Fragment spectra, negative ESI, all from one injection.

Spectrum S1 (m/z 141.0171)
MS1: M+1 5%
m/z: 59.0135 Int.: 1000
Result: Ion C4H6NaO4-, likely [M+Na-2H]- of C4H8O4; structure open. Another ion of the same compound would help confirm this. Retention time: 13.5 min. Energy setting: 35.
Fragment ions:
59.0135 C2H3O2- (loss of C2H3NaO2)

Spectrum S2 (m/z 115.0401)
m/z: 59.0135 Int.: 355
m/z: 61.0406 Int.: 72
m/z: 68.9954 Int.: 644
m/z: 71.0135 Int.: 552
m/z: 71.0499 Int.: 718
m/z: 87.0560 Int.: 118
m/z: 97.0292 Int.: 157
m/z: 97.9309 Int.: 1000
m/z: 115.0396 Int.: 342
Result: The ion is C5H7O3-. The spectrum may be mixed. Retention time: 13.5 min. Energy setting: 35.
Fragment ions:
59.0135 C2H3O2- (loss of C3H4O)
71.0135 C3H3O2- (loss of C2H4O)
71.0499 C4H7O- (loss of CO2)
97.0292 C5H5O2- (loss of H2O)
115.0396 C5H7O3- (precursor)

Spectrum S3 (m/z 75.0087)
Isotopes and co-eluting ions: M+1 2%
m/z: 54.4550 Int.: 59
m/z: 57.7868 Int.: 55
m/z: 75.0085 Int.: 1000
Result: The ion is C2H3O3-. This scan alone may not settle the call. Retention time: 13.5 min. Energy setting: 35.

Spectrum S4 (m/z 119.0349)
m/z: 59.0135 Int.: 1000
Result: The ion is C4H7O4-. The spectrum may be mixed. Retention time: 13.5 min. Energy setting: 35.
Fragment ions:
59.0135 C2H3O2- (loss of C2H4O2)

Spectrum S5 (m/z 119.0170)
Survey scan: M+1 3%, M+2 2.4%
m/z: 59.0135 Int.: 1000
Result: Ion C4H7O2S-, likely [M-H]- of C4H8O2S; structure open. Retention time: 13.5 min. Energy setting: 35.
Fragment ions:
59.0135 C2H3O2- (loss of C2H4S)
Chance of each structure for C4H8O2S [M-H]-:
3-(Methylthio)propionic acid, CSCCC(=O)O: 0.16
2-sulfanylethyl acetate, CC(=O)OCCS: 0.03
other: 0.81

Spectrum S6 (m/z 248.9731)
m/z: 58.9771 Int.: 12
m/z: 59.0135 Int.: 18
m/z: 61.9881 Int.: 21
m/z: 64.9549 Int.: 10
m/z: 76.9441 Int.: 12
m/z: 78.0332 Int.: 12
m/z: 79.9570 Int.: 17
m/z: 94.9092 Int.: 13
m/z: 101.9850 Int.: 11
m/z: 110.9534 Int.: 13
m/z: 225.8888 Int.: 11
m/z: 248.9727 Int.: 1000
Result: Likely inorganic or metal-containing ion. Retention time: 13.5 min. Energy setting: 35.

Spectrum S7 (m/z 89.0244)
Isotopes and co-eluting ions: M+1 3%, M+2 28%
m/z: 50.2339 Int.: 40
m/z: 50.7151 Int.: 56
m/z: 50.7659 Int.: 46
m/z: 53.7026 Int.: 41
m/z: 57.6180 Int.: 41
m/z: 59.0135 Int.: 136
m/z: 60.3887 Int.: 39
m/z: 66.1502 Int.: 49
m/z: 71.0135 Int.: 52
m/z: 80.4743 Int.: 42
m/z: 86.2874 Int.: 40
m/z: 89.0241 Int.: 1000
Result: Ion C3H5O3-, likely [M-H]- of C3H6O3; structure open. Retention time: 13.5 min. Energy setting: 35.

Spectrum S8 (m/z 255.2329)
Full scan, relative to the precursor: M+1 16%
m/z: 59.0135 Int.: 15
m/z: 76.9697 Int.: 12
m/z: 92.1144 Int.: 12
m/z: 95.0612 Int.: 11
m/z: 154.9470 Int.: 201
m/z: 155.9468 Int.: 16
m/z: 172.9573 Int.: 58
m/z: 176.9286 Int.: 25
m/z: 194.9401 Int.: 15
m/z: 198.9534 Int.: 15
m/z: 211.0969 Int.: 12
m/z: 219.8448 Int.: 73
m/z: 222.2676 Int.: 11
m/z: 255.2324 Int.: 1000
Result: The ion is C16H31O2-. Retention time: 13.6 min. Energy setting: 35.

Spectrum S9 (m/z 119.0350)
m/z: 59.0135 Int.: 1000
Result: The ion is C4H7O4-. The spectrum may be mixed. Retention time: 13.6 min. Energy setting: 35.
Fragment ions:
59.0135 C2H3O2- (loss of C2H4O2)

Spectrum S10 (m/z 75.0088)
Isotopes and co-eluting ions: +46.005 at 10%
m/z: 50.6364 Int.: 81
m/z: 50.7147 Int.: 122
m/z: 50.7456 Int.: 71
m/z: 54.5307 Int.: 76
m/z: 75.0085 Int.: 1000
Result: The ion is C2H3O3-. This scan alone may not settle the call. Retention time: 13.6 min. Energy setting: 35.

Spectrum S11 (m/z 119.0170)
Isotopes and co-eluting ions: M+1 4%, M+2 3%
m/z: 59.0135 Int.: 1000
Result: Ion C4H7O2S-, likely [M-H]- of C4H8O2S; structure open. Retention time: 13.6 min. Energy setting: 35.
Fragment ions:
59.0135 C2H3O2- (loss of C2H4S)
Chance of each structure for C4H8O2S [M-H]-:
3-(Methylthio)propionic acid, CSCCC(=O)O: 0.16
2-sulfanylethyl acetate, CC(=O)OCCS: 0.03
other: 0.81

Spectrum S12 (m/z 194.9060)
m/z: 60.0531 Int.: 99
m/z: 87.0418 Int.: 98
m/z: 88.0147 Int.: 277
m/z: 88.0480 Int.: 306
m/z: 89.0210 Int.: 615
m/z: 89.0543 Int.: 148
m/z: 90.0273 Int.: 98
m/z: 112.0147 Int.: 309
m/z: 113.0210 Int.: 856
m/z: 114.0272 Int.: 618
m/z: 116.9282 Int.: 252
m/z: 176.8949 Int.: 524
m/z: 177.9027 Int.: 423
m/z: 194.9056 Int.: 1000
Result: Likely metal adduct ion. The spectrum may be mixed. Retention time: 13.6 min. Energy setting: 35.

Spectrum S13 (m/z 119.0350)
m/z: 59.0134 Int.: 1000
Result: The ion is C4H7O4-. The spectrum may be mixed. Retention time: 13.6 min. Energy setting: 35.
Fragment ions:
59.0134 C2H3O2- (loss of C2H4O2)

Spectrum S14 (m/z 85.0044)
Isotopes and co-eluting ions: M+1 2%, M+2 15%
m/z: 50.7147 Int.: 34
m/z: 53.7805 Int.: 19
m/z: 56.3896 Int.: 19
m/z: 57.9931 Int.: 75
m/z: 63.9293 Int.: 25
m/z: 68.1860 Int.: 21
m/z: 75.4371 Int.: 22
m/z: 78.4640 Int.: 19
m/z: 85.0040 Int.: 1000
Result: The ion is C2HN2O2-. This scan alone may not settle the call. Retention time: 13.7 min. Energy setting: 35.

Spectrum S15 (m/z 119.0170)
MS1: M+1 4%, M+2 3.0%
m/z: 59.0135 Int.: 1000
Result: Ion C4H7O2S-, likely [M-H]- of C4H8O2S; structure open. Retention time: 13.7 min. Energy setting: 35.
Fragment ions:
59.0135 C2H3O2- (loss of C2H4S)
Chance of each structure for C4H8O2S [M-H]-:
3-(Methylthio)propionic acid, CSCCC(=O)O: 0.16
2-sulfanylethyl acetate, CC(=O)OCCS: 0.03
other: 0.81

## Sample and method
Source: Homo sapiens
Instrument: Thermo Orbitrap Fusion Lumos Tribrid
Clinical group: leukemia
Method: HILIC negative mode
Material: pre-infusion CD19 CAR-T cells
Sample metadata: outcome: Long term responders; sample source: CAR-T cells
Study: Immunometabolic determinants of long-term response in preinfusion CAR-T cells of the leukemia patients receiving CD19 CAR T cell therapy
